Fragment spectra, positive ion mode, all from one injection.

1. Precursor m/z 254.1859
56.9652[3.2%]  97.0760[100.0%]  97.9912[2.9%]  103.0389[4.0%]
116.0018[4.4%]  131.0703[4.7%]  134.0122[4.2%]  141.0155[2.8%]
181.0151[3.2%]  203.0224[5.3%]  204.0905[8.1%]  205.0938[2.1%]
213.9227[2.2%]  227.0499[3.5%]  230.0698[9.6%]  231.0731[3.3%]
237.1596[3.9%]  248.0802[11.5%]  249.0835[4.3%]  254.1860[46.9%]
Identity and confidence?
Ion formula probably C13H24N3O2+. Estimated probability 0.89. Retention 2.2 min.
Peak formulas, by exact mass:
m/z 97.0760 C5H9N2+
m/z 254.1860 C13H24N3O2+ (precursor)

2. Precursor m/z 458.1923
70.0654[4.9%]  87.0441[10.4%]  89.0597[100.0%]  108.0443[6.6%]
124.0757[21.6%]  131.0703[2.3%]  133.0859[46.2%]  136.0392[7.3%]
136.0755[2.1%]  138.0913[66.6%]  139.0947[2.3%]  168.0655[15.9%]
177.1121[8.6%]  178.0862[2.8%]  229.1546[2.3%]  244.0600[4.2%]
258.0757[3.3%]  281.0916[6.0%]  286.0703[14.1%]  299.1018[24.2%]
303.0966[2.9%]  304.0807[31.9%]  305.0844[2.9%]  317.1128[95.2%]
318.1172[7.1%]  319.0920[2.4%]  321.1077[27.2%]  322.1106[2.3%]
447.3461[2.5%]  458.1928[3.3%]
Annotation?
Small ions: 168.0655 C8H10NO3+, 138.0913 C8H12NO+, 124.0757 C7H10NO+, 108.0443 C6H6NO+, 89.0597 C4H9O2+, 87.0441 C4H7O2+. Commonly read as 89.0597 (polyethylene glycol unit), though other structures fit. Ranked ion formulas (unconfirmed): C23H28N3O7+ (score 0.42, explains 95%). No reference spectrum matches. Retention 2.7 min.

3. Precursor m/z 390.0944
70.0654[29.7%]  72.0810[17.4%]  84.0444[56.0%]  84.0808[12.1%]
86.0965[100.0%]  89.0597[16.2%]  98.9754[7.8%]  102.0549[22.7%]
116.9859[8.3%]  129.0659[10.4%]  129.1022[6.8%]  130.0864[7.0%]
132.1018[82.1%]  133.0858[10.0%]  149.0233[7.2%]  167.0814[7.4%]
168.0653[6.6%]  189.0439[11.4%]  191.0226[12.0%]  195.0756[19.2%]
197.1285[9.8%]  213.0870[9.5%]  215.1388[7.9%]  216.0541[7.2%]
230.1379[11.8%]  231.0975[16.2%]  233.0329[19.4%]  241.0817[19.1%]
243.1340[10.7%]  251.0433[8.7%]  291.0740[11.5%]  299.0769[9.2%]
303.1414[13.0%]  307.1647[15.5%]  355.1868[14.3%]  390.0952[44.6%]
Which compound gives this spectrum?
Small ions: 168.0653 C8H10NO3+, 167.0814 C8H11N2O2+, 132.1018 C6H14NO2+, 130.0864 C6H12NO2+, 129.1022 C6H13N2O+, 129.0659 C5H9N2O2+, 102.0549 C4H8NO2+, 89.0597 C4H9O2+, 86.0965 C5H12N+, 84.0808 C5H10N+, 84.0444 C4H6NO+, 72.0810 C4H10N+, 70.0654 C4H8N+. Commonly read as 89.0597 (polyethylene glycol unit), 86.0965 (leucine or isoleucine immonium), 84.0444 (glutamate or glutamine fragment), though other structures fit. No confident formula. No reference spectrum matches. Retention 0.7 min.

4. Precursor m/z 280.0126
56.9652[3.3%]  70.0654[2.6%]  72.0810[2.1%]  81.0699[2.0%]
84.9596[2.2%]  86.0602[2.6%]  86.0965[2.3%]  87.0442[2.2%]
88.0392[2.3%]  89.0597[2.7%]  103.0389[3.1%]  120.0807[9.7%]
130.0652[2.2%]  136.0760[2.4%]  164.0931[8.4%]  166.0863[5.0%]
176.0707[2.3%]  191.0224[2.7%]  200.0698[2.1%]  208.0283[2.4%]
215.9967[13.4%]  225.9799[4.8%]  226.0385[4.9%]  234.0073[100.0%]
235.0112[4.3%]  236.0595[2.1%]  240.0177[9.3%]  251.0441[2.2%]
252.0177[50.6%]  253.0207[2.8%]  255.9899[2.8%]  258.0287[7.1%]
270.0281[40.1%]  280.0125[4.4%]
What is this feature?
Ion formula probably C9H14NO3S3+. Estimated probability 0.57. Retention 1.0 min.
Peak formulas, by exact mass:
m/z 120.0807 C8H10N+
m/z 215.9967 C8H10NS3+
m/z 234.0073 C8H12NOS3+
m/z 252.0177 C8H14NO2S3+
m/z 280.0125 C9H14NO3S3+ (precursor)

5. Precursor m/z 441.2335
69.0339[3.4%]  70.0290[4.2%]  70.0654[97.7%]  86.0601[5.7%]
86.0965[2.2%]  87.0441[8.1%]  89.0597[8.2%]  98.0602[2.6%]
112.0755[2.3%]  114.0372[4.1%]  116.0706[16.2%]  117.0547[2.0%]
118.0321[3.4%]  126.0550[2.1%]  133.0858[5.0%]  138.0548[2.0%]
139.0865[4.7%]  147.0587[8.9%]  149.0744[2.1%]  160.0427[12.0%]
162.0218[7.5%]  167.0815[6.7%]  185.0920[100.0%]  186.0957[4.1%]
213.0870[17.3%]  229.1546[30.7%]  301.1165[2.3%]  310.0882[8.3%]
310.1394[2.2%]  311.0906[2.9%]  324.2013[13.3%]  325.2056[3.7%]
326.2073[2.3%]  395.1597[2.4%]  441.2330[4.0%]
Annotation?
C20H33N4O7+; most likely C20H32N4O7 as [M+H]+. No structure assigned. Estimated probability 0.81. Retention 2.2 min.
Peak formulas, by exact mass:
m/z 70.0290 C3H4NO+
m/z 70.0654 C4H8N+
m/z 86.0601 C4H8NO+
m/z 87.0441 C4H7O2+
m/z 89.0597 C4H9O2+
m/z 116.0706 C5H10NO2+
m/z 139.0865 C7H11N2O+
m/z 167.0815 C8H11N2O2+
m/z 185.0920 C8H13N2O3+
m/z 213.0870 C9H13N2O4+
m/z 229.1546 C11H21N2O3+
m/z 324.2013 C14H30NO7+
m/z 441.2330 C20H33N4O7+ (precursor)

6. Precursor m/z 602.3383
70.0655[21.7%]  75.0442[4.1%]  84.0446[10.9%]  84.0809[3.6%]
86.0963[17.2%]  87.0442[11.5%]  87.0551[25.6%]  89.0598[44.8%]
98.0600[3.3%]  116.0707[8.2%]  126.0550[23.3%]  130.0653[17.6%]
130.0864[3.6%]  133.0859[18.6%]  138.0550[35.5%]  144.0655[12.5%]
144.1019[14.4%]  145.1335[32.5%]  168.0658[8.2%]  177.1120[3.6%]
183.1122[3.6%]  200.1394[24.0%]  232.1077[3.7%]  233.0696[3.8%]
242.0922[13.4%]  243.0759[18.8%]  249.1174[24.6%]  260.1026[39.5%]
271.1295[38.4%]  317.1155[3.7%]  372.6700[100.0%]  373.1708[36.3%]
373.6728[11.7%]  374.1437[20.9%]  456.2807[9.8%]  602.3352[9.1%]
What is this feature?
Small ions: 168.0658 C8H10NO3+, 145.1335 C7H17N2O+, 144.1019 C7H14NO2+, 144.0655 C6H10NO3+, 138.0550 C7H8NO2+, 130.0653 C9H8N+, 126.0550 C6H8NO2+, 116.0707 C5H10NO2+, 89.0598 C4H9O2+, 87.0551 C3H7N2O+, 87.0442 C4H7O2+, 86.0963 C5H12N+, 84.0446 C4H6NO+, 70.0655 C4H8N+. Commonly read as 130.0653 (indole methylene), 89.0598 (polyethylene glycol unit), 86.0963 (leucine or isoleucine immonium), though other structures fit. No confident formula. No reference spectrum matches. Retention 2.7 min.

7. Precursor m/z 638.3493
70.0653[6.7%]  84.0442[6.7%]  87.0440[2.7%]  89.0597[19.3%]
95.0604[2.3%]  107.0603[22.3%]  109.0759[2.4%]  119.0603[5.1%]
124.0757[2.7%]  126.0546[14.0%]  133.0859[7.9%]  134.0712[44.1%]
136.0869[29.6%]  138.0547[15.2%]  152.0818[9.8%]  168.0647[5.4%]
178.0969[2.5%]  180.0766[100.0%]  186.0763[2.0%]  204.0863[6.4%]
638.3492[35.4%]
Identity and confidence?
Small ions: 152.0818 C7H10N3O+, 138.0547 C7H8NO2+, 136.0869 C7H10N3+, 134.0712 C7H8N3+, 119.0603 C7H7N2+, 107.0603 C6H7N2+, 89.0597 C4H9O2+, 84.0442 C4H6NO+, 70.0653 C4H8N+. Commonly read as 89.0597 (polyethylene glycol unit), though other structures fit. No confident formula. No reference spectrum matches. Retention 2.4 min.

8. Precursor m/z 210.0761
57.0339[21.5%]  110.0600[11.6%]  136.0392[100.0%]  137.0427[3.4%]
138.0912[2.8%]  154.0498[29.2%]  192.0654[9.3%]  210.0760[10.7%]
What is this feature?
Likely 2-hydroxy-5-(propanoylamino)benzoic acid, CCC(=O)Nc1ccc(O)c(C(=O)O)c1 (C10H11NO4, [M+H]+). Class: Benzene and substituted derivatives. Estimated probability 0.71. Retention 2.3 min.
Possible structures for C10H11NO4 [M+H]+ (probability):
2-hydroxy-5-(propanoylamino)benzoic acid, CCC(=O)Nc1ccc(O)c(C(=O)O)c1: 0.71
5-amino-2-hydroxy-3-propanoylbenzoic acid, CCC(=O)c1cc(N)cc(C(=O)O)c1O: 0.05
other: 0.24
Peak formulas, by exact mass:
m/z 57.0339 C3H5O+
m/z 110.0600 C6H8NO+
m/z 136.0392 C7H6NO2+
m/z 154.0498 C7H8NO3+ from *Nc1ccc(O)c(C(=O)O)c1
m/z 192.0654 C10H10NO3+
m/z 210.0760 C10H12NO4+ (precursor)

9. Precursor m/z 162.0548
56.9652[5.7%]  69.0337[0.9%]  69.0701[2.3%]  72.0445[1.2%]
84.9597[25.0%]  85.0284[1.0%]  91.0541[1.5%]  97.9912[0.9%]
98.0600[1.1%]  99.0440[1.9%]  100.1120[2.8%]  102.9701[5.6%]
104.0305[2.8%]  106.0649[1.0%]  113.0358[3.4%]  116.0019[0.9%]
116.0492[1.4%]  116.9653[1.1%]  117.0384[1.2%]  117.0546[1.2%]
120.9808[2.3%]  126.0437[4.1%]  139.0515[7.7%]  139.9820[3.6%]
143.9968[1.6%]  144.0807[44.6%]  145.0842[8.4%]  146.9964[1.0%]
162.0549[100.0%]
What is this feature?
Ion formula probably C9H8NO2+. Retention 1.5 min.

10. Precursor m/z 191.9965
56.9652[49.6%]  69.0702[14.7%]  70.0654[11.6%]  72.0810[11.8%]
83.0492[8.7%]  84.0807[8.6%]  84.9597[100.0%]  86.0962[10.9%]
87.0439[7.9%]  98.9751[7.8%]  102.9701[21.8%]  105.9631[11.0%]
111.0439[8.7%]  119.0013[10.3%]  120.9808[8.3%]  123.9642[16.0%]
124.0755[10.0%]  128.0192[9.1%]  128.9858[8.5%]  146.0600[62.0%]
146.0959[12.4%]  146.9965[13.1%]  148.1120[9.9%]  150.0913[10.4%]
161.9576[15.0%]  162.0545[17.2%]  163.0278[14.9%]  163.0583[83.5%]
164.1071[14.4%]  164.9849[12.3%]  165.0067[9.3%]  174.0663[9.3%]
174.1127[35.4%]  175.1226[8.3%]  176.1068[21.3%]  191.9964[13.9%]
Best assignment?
Neutral losses: HCN to 164.9849. No confident formula. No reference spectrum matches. Retention 1.1 min.

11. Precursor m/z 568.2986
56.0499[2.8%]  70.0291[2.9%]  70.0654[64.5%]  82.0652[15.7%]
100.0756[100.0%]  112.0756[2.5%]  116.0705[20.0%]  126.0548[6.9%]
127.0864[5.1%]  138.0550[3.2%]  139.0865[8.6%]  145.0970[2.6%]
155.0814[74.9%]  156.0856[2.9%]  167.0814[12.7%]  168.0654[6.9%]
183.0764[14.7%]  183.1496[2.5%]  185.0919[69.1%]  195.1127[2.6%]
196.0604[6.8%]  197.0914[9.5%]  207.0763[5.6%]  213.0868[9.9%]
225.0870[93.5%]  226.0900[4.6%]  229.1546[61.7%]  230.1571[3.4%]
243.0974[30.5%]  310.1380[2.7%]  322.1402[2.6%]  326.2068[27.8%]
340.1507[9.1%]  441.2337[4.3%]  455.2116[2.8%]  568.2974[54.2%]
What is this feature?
Small ions: 168.0654 C8H10NO3+, 167.0814 C8H11N2O2+, 155.0814 C7H11N2O2+, 139.0865 C7H11N2O+, 127.0864 C6H11N2O+, 126.0548 C6H8NO2+, 116.0705 C5H10NO2+, 100.0756 C5H10NO+, 82.0652 C5H8N+, 70.0654 C4H8N+. Commonly read as 70.0654 (proline immonium), though other structures fit. No confident formula. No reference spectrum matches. Retention 2.4 min.

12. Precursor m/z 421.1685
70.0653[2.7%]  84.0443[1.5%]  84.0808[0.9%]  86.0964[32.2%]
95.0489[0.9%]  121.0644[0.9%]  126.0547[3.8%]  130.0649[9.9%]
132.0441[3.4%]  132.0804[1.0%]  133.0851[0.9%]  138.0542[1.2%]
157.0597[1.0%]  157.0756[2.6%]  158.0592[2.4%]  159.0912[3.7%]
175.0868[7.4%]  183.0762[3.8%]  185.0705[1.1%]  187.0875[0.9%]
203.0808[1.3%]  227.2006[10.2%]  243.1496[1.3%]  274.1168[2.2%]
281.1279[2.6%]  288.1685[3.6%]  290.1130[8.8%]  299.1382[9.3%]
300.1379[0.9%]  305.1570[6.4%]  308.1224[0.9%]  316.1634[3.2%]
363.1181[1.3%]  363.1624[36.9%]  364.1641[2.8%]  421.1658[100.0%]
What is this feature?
Small ions: 159.0912 C10H11N2+, 157.0756 C10H9N2+, 130.0649 C9H8N+, 126.0547 C6H8NO2+, 86.0964 C5H12N+, 70.0653 C4H8N+. Commonly read as 130.0649 (indole methylene), 86.0964 (leucine or isoleucine immonium), though other structures fit. No confident formula. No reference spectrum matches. Retention 1.5 min.

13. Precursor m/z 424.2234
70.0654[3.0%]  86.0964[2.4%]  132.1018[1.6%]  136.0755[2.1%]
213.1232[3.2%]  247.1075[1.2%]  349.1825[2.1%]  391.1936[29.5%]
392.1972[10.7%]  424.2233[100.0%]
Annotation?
Small ions: 136.0755 C8H10NO+, 132.1018 C6H14NO2+, 86.0964 C5H12N+, 70.0654 C4H8N+. No confident formula. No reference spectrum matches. Retention 2.5 min.

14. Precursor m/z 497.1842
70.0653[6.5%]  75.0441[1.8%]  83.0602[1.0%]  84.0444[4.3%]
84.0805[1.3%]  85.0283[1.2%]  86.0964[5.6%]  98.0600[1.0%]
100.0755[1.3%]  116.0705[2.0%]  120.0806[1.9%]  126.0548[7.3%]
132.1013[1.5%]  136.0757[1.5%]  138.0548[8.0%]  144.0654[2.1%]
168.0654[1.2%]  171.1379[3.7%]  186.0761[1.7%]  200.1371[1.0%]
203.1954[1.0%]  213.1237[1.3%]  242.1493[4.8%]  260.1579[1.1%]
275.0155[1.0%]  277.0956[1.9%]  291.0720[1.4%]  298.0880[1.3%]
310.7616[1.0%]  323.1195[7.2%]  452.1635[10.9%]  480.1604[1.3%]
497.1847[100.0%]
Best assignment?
Neutral losses: CH3NO to 452.1635. Small ions: 171.1379 C10H19O2+, 168.0654 C8H10NO3+, 144.0654 C6H10NO3+, 138.0548 C7H8NO2+, 136.0757 C8H10NO+, 126.0548 C6H8NO2+, 120.0806 C8H10N+, 116.0705 C5H10NO2+, 100.0755 C5H10NO+, 98.0600 C5H8NO+, 86.0964 C5H12N+, 85.0283 C4H5O2+, 84.0805 C5H10N+, 84.0444 C4H6NO+, 83.0602 C4H7N2+, 75.0441 C3H7O2+, 70.0653 C4H8N+. Commonly read as 120.0806 (phenylalanine immonium), 86.0964 (leucine or isoleucine immonium), 84.0444 (glutamate or glutamine fragment), though other structures fit. Ranked ion formulas (unconfirmed): C25H29N4O5S+ (score 0.28, explains 100%); C19H30N4NaO10+ (score 0.18, explains 100%). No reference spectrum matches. Retention 0.6 min.

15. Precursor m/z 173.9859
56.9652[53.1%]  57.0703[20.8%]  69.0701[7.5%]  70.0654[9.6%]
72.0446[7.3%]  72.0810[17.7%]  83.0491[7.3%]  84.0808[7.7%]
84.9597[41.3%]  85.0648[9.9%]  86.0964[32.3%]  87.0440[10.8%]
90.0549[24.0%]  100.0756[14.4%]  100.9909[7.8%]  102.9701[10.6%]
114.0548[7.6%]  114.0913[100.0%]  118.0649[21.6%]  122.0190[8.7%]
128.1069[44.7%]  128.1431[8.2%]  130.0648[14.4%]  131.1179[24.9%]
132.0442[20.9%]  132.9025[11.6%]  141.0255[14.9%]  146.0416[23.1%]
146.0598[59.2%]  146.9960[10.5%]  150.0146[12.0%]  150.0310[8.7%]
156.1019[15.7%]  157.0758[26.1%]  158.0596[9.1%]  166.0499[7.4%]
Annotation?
No confident formula. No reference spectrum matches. Retention 1.2 min.

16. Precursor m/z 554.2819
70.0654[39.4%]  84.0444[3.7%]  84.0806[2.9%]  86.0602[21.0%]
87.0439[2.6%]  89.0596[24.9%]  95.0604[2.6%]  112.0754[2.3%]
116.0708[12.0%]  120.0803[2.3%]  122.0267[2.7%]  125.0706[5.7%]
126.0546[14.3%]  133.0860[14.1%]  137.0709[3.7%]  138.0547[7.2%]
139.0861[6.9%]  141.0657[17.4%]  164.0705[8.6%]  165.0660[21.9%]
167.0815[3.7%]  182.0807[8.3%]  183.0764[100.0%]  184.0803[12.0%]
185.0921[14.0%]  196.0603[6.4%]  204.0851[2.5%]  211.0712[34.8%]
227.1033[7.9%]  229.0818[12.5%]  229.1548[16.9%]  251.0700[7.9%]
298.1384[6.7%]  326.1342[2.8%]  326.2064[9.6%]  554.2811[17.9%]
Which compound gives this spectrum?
Small ions: 141.0657 C6H9N2O2+, 138.0547 C7H8NO2+, 116.0708 C5H10NO2+, 89.0596 C4H9O2+, 86.0602 C4H8NO+, 70.0654 C4H8N+. Commonly read as 89.0596 (polyethylene glycol unit), 70.0654 (proline immonium), though other structures fit. Ranked ion formulas (unconfirmed): C25H40N5O9+ (score 0.09, explains 100%). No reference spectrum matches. Retention 2.5 min.

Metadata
Sample origin: Homo sapiens
MS platform: Q Exactive
Study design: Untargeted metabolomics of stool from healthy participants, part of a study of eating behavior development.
Material: stool
Method: C18 RP-UHPLC, Q Exactive, positive mode
Clinical group: healthy
Extract: ethanol-water (9:1)
Project: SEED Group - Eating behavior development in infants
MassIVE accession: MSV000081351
